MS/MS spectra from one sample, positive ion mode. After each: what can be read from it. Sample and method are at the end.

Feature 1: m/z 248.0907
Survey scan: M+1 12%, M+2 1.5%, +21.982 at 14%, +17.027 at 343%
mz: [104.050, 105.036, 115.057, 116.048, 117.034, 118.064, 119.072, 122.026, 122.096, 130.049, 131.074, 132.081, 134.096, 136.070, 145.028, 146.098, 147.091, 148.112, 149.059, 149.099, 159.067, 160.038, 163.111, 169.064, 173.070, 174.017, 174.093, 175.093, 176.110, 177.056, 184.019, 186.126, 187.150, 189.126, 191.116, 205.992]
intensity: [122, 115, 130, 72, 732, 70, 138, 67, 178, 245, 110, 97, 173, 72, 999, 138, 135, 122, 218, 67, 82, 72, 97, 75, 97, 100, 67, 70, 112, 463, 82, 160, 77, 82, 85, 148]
assignment: ["C7H6N+", null, null, "C8H6N+", "C8H5O+", "C8H8N+", null, null, null, "C5H8NO3+", null, "C9H10N+", "C9H12N+", null, "C9H5O2+", "C10H12N+", null, "C10H14N+ (C3O4 lost)", "C9H9O2+ (C4H5NO2 lost)", null, "C7H11O4+ (C6H3N lost)", null, null, "C12H9O+ (CH5NO3 lost)", null, null, null, null, null, "C10H9O3+ (C3H5NO lost)", null, null, null, null, null, null]
Annotation: Likely formula C13H13NO4 ([M+H]+, ion C13H14NO4+). This scan alone may not settle the call. (p = 0.76). tR 2.3 min. Energy setting: 15.
Candidates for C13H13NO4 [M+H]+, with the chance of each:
  2-cyanoethyl (E)-3-(4-hydroxy-3-methoxyphenyl)prop-2-enoate, COc1cc(C=CC(=O)OCCC#N)ccc1O 0.20
  C=CC(=O)NC(=O)C=Cc1ccc(O)c(OC)c1 (in silico) 0.04
  other 0.76

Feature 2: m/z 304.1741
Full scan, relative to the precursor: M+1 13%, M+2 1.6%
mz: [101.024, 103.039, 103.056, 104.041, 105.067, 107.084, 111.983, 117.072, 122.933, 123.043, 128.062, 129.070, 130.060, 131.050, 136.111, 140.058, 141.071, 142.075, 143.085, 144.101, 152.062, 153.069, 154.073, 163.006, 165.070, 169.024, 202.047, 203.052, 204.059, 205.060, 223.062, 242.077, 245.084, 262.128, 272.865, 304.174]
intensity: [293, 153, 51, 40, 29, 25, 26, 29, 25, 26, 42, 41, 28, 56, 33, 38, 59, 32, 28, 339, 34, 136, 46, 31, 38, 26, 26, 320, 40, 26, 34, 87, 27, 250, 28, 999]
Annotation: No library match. Formula: undetermined. Losses from the precursor: C3H6 to 262.128. Low-mass fragments fit 141.071 C11H9+, 129.070 C10H9+, 103.039 C4H7O3+. tR 2.4 min. Energy setting: 15.

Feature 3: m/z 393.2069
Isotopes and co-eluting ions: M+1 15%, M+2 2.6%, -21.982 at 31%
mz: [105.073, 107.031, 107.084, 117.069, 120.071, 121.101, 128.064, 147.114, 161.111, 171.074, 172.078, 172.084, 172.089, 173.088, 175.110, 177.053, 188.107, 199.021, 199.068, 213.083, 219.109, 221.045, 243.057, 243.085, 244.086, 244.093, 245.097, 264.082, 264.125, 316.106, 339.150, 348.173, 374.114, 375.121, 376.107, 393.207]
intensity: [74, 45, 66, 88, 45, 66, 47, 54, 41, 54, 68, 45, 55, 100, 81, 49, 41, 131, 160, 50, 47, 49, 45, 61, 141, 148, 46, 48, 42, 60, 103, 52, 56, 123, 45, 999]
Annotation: Ion formula probably C16H34NaO9+. This ion alone may not settle the call. tR 2.2 min. Energy setting: 15.

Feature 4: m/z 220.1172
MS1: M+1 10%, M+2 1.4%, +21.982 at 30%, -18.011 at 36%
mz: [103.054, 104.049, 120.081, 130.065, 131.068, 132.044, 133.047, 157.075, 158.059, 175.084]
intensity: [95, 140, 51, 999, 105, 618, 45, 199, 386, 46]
assignment: ["C8H7+", "C7H6N+", "C8H10N+", "C9H8N+ (H10O5 lost)", null, "C8H6NO+ (CH12O4 lost)", null, null, null, null]
Annotation: Likely pantothenic acid, CC(C)(CO)C(O)C(=O)NCCC(=O)O (C9H17NO5, [M+H]+). (p = 0.80). tR 1.8 min. Energy setting: 15.
Candidates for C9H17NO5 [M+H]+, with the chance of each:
  pantothenic acid, CC(C)(CO)C(O)C(=O)NCCC(=O)O 0.80
  3-[(2,4-dihydroxy-4-methylpentanoyl)amino]propanoic acid, CC(C)(O)CC(O)C(=O)NCCC(=O)O 0.03
  other 0.17

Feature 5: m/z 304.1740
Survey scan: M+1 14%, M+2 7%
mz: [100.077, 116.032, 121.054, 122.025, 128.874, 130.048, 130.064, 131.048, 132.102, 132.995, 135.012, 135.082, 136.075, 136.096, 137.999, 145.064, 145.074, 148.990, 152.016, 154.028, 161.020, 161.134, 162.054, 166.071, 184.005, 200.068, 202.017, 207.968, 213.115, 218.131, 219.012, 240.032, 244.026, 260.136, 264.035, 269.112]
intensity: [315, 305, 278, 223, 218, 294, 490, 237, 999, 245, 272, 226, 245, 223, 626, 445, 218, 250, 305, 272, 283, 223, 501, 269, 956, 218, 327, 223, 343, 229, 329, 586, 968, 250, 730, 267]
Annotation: Ion formula C14H26NO6+; adduct and structure open. This scan alone may not settle the call. Much of the strong signal is not assigned to this ion. tR 2.0 min. Energy setting: 15.

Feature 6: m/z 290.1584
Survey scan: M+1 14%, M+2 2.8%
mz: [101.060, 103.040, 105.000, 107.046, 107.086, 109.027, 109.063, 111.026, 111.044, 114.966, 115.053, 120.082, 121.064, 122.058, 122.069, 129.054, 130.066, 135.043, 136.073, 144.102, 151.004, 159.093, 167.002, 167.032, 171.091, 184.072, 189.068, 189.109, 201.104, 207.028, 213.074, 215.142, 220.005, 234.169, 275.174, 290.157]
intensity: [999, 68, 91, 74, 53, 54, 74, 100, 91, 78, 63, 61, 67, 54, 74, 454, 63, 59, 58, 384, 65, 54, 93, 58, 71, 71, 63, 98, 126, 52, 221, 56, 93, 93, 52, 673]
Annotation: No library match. Formula: undetermined. Losses from the precursor: C6H10O4 to 144.102. Low-mass fragments fit 130.066 C9H8N+, 120.082 C8H10N+, 107.086 C8H11+. tR 1.9 min. Energy setting: 15.

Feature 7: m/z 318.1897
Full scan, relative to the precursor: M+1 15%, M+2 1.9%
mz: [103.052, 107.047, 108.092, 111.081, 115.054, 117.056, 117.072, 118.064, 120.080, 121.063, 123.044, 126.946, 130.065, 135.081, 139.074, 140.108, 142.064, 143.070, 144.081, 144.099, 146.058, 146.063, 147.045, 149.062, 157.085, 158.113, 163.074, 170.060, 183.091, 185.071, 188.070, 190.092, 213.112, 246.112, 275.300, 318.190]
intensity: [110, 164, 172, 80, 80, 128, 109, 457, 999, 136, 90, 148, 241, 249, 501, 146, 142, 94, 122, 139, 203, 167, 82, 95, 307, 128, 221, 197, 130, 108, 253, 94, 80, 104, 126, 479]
assignment: [null, null, null, "C7H11O+", "C9H7+", null, null, "C8H8N+", "C8H10N+", null, "C7H7O2+", null, "C9H8N+", "C9H11O+", "C8H11O2+", "C8H14NO+", null, "C7H11O3+", "C10H10N+", null, null, null, "C9H7O2+", null, "C8H13O3+", null, null, "C11H8NO+", null, null, null, null, "C11H17O4+", null, null, "precursor"]
Annotation: Probably CAR 8:1;O2, C15H27NO6, as [M+H]+. This scan alone may not settle the call. (p = 0.73). tR 2.2 min. Energy setting: 15.

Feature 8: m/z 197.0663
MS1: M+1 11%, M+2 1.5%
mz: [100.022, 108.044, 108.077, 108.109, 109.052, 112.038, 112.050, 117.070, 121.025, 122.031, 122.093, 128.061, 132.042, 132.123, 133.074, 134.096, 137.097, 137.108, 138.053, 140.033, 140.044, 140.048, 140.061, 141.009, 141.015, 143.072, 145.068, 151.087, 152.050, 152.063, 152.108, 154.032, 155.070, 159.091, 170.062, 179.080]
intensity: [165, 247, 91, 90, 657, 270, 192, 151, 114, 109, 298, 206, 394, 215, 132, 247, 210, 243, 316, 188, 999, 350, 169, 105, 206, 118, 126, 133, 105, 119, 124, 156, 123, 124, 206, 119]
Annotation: Ion formula probably C7H9N4O3+. Much of the strong signal is not assigned to this ion. tR 1.9 min. Energy setting: 15.

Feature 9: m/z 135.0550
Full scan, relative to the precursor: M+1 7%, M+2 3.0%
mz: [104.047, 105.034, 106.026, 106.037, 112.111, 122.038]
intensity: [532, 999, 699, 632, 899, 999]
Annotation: Ion formula C7H7N2O+; adduct and structure open. This scan alone may not settle the call. Much of the strong signal is not assigned to this ion. tR 2.1 min. Energy setting: 15.

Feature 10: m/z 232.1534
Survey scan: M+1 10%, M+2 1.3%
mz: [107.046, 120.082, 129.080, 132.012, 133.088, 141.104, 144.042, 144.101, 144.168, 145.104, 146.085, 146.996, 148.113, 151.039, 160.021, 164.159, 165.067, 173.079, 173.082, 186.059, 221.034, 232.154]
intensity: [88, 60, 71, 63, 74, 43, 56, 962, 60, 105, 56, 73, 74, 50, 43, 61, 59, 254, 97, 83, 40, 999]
assignment: [null, "C8H10N+", null, null, null, null, null, "C7H14NO2+ (C4H8O2 lost)", null, null, null, null, "C10H14N+ (CH8O4 lost)", null, null, null, null, null, "C8H13O4+ (C3H9N lost)", null, null, "precursor"]
Annotation: Ion formula probably C11H22NO4+. (p = 0.69). tR 1.9 min. Energy setting: 15.

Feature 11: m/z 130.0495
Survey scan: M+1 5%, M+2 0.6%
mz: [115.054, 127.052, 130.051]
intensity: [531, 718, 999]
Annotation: Ion formula C5H8NO3+; adduct and structure open. Possibly formed in the source. tR 2.3 min. Energy setting: 15.

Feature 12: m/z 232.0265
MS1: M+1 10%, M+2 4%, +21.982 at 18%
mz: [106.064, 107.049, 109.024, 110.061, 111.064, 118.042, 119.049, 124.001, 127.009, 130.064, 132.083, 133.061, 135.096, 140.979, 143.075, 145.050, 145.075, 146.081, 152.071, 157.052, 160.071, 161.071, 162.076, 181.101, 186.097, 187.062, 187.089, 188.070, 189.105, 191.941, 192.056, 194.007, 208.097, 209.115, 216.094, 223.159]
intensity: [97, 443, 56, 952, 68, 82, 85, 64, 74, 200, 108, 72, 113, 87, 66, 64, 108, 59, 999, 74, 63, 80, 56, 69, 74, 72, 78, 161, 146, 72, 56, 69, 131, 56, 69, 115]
assignment: ["C7H8N+", "C7H7O+", null, "C6H8NO+", null, null, "C8H7O+", null, null, null, null, null, null, null, null, "C6H9O4+ (C2HNOS lost)", null, null, "C8H10NO2+ (SO3 lost)", null, null, null, null, null, null, null, null, null, null, null, null, null, null, null, null, null]
Annotation: [M+H]+ of C8H9NO5S; best candidate, uncertain: Paracetamol sulfate, CC(=O)Nc1ccc(OS(=O)(=O)O)cc1. Class: Organic sulfuric acids and derivatives. (p = 0.61). tR 1.9 min. Energy setting: 15.
Candidates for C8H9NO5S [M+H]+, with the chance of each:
  Paracetamol sulfate, CC(=O)Nc1ccc(OS(=O)(=O)O)cc1 0.61
  2-Hydroxyacetanilide sulfate, CC(=O)Nc1ccccc1OS(=O)(=O)O 0.07
  (3-acetamidophenyl) hydrogen sulfate, CC(=O)Nc1cccc(OS(=O)(=O)O)c1 0.04
  other 0.28

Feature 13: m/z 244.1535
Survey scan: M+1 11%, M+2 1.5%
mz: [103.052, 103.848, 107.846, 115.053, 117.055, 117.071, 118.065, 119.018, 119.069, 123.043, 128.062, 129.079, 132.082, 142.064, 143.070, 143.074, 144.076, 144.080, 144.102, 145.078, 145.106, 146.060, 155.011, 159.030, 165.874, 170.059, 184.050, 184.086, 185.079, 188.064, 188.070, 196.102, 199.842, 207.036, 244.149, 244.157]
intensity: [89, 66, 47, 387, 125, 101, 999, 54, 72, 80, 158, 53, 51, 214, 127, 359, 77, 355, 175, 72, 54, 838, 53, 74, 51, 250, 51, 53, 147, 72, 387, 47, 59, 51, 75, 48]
assignment: [null, null, null, "C9H7+", null, "C9H9+", "C8H8N+", null, null, null, null, null, "C9H10N+", "C10H8N+", "C7H11O3+", null, null, "C10H10N+", "C7H14NO2+", null, null, "C9H8NO+ (C3H14O3 lost)", null, null, null, null, null, null, null, null, null, null, null, null, null, "precursor"]
Annotation: Ion formula probably C12H22NO4+. This scan alone may not settle the call. (p = 0.82). tR 2.1 min. Energy setting: 15.

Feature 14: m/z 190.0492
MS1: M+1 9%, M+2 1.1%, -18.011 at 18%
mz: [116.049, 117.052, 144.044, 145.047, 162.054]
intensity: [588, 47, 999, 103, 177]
assignment: ["C8H6N+ (C2H2O3 lost)", null, "C9H6NO+ (CH2O2 lost)", null, "C9H8NO2+ (CO lost)"]
Annotation: Likely Kynurenic acid, O=C(O)c1cc(=O)c2ccccc2[nH]1 (C10H7NO3, [M+H]+). Class: Quinolines and derivatives. (p = 0.89). tR 2.0 min. Energy setting: 15.
Candidates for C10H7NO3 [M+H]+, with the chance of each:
  Kynurenic acid, O=C(O)c1cc(=O)c2ccccc2[nH]1 0.89
  other 0.11

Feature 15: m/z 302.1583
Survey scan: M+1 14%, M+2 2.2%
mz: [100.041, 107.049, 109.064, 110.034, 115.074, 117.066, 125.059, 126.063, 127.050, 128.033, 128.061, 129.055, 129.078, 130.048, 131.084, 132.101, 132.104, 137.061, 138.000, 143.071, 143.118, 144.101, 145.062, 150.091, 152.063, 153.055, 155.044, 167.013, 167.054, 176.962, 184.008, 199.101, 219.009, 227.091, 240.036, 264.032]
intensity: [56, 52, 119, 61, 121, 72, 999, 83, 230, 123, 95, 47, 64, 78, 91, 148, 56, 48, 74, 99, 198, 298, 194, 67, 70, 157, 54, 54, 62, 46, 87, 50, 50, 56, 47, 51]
assignment: [null, "C7H7O+", "C7H9O+", null, "C6H11O2+", null, "C7H9O2+", null, null, "C5H6NO3+", null, null, null, null, null, "C6H14NO2+", null, "C8H9O2+", null, "C7H11O3+", null, "C7H14NO2+", null, "C9H12NO+", null, "C8H9O3+", null, null, null, null, null, null, null, "C11H15O5+ (C3H9NO lost)", null, null]
Annotation: Ion formula probably C14H24NO6+. This scan alone may not settle the call. (p = 0.88). tR 1.9 min. Energy setting: 15.

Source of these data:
Instrument: Waters SYNAPT G2-S
